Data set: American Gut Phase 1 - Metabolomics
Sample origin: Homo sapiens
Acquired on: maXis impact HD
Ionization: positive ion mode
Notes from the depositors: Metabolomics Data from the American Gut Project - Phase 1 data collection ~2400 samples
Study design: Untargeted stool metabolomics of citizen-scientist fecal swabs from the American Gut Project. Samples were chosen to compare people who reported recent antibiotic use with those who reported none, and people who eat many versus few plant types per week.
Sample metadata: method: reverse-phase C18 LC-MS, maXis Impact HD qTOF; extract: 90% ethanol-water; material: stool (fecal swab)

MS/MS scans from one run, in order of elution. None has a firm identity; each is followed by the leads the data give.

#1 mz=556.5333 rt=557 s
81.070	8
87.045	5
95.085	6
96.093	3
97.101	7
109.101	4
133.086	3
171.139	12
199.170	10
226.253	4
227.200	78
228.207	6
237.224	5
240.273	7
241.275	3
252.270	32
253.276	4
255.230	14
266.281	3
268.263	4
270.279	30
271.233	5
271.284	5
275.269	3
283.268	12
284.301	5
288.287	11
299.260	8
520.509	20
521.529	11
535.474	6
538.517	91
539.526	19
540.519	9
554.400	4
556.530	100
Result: Ion formula probably C34H70NO4+.

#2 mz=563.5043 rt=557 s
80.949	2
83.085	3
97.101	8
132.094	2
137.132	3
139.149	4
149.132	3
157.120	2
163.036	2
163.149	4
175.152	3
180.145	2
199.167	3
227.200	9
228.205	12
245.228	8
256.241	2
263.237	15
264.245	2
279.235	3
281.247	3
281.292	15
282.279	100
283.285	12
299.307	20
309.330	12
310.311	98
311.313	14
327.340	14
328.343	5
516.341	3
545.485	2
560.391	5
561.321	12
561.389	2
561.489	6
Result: Ion formula probably C36H67O4+. Another ion of the same compound would help confirm this. Much of the strong signal is not assigned to this ion.

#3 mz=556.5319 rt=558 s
87.044	5 C4H7O2+
109.103	5
111.080	5 C7H11O+
111.120	4
124.087	14
124.124	4
135.116	3
171.141	5
199.168	5
217.196	5 C16H25+
227.200	19
233.230	6
240.271	5
252.269	34 C17H34N+
253.272	5
254.217	3
264.270	4 C18H34N+
266.283	5
268.264	8 C17H34NO+
270.281	39 C17H36NO+
271.275	3
272.284	4
283.270	7
284.299	4
289.295	4
296.253	3
299.265	3
312.283	3
406.948	3
520.514	18
521.508	7
538.519	65 C34H68NO3+ loss of H2O
539.523	27
540.516	6
554.433	7
556.529	100 C34H70NO4+ precursor
Result: Likely formula C34H69NO4 ([M+H]+, ion C34H70NO4+). This scan alone may not settle the call.

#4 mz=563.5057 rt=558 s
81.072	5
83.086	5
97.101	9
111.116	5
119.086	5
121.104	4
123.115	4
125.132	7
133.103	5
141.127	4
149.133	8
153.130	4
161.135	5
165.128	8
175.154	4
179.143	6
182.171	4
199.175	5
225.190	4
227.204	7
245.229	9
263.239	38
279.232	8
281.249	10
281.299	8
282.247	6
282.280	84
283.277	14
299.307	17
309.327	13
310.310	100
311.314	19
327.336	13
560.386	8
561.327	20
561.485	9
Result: Fragments with one fitting formula: 165.128 C11H17O+, 149.133 C11H17+, 119.086 C9H11+, 97.101 C7H13+.

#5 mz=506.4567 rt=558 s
81.066	3
96.919	4
98.983	4
111.117	4 C8H15+
112.118	4
120.079	4
121.097	3
133.097	4
138.133	4
143.146	5
165.094	3
166.103	3
197.150	5
198.187	3
217.202	5
226.212	6
236.243	4
242.211	3
245.175	3
264.268	18 C18H34N+
281.807	3
306.203	4
306.279	100 C20H36NO+
306.832	3
307.280	12
308.291	3
323.294	3
324.293	43
325.294	7
434.391	4
492.457	4
503.283	23
503.408	13
504.281	16
504.414	5
506.458	13 C32H60NO3+ precursor
Result: Ion formula probably C32H60NO3+.

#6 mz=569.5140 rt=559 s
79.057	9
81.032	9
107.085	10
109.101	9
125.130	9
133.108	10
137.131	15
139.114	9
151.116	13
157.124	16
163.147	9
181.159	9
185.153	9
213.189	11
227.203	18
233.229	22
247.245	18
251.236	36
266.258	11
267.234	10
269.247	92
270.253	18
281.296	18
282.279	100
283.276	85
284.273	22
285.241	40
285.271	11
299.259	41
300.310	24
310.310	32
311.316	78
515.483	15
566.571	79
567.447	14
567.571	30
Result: The ion is C35H69O5+. This scan alone may not settle the call. Much of the strong signal is not assigned to this ion.

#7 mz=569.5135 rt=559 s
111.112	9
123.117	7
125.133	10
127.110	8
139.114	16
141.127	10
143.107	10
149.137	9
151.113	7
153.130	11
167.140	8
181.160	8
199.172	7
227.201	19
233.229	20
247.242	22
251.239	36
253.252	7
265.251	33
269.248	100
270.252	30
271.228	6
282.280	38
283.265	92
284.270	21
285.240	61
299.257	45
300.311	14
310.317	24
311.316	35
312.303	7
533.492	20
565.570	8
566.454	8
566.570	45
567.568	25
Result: The ion is C35H69O5+. This scan alone may not settle the call.

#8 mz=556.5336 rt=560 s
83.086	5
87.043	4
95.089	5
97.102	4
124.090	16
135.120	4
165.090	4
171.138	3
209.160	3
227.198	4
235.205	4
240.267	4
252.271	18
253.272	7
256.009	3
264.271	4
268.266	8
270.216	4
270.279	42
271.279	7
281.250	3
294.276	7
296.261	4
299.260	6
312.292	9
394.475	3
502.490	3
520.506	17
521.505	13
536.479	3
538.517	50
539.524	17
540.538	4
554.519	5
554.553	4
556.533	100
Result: The ion is C34H70NO4+. This scan alone may not settle the call.

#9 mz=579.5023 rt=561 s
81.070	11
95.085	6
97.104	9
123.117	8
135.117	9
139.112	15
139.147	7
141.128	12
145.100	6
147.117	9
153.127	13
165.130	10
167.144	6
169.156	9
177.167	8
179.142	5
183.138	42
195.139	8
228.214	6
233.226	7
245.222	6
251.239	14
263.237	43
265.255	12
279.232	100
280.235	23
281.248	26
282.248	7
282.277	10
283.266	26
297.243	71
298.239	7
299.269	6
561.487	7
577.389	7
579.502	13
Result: Fragments with one fitting formula: 167.144 C11H19O+, 147.117 C11H15+, 141.128 C9H17O+, 135.117 C10H15+, 123.117 C9H15+, 81.070 C6H9+.

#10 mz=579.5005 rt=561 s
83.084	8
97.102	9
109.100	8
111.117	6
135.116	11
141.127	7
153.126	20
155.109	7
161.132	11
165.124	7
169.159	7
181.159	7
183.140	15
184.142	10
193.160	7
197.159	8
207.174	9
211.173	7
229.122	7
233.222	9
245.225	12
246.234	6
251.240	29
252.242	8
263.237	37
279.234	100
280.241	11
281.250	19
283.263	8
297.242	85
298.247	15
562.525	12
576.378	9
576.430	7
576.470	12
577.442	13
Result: Ion formula probably C36H67O5+. This scan alone may not settle the call.

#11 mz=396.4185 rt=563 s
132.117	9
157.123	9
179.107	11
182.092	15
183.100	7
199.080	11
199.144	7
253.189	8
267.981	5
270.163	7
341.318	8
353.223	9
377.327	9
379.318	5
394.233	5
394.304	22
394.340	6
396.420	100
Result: Ion formula probably C26H54NO+. This scan alone may not settle the call.

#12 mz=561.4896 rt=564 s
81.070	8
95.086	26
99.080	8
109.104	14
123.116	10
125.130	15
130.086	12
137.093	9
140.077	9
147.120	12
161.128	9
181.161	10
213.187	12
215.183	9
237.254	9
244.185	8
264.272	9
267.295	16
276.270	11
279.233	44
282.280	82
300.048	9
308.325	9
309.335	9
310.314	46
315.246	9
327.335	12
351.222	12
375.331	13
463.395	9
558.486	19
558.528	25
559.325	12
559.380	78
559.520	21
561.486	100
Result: Ion formula probably C36H65O4+. This scan alone may not settle the call.

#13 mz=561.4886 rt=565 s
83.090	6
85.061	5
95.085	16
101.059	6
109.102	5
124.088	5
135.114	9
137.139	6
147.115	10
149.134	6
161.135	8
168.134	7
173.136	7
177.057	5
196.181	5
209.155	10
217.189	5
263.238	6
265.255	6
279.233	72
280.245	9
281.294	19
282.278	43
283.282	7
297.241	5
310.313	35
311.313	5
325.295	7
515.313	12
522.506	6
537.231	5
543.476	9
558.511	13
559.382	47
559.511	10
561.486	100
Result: Fragments with one fitting formula: 135.114 C5H15N2O2+, 95.085 C7H11+.

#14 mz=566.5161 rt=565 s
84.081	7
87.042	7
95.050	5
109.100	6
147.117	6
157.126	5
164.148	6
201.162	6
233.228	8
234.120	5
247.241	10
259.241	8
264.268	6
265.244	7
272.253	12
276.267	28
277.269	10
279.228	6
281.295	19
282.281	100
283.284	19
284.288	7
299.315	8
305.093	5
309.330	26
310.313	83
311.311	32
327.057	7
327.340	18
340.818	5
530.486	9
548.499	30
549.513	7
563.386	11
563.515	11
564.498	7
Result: Ion formula probably C35H68NO4+. This scan alone may not settle the call.

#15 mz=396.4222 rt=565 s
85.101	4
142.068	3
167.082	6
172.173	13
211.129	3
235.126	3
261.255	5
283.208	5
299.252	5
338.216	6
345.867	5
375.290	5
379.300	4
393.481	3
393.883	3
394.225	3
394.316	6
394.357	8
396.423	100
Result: Ion formula probably C26H54NO+. This scan alone may not settle the call.

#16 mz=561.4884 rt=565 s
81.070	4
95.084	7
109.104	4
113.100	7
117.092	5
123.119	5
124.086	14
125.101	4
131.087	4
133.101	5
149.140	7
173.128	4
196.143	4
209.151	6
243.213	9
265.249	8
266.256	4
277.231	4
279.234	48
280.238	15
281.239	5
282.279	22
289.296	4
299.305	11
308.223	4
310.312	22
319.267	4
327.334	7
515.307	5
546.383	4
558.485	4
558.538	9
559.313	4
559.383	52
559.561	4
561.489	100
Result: Ion formula probably C36H65O4+.
